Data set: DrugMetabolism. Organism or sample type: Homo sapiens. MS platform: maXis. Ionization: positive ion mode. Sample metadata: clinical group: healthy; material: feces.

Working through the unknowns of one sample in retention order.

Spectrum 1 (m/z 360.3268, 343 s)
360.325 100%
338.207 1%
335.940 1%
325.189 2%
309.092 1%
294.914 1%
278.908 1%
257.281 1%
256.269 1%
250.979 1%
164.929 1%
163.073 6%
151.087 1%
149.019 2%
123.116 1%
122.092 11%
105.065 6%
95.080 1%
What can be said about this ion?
Ion formula probably C24H42NO+. This scan alone may not settle the call.

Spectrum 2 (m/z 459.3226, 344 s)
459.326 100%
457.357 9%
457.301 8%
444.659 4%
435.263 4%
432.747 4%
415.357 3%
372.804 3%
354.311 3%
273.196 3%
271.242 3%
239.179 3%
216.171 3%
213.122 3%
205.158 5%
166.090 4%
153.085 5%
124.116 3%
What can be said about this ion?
Ion formula probably C30H44NaO2+. This ion alone may not settle the call.

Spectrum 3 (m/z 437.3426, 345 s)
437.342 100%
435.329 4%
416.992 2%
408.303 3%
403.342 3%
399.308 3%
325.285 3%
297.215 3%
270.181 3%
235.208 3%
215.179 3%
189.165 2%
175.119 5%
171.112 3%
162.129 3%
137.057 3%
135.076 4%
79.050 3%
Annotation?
Ion formula probably C30H45O2+. This scan alone may not settle the call.
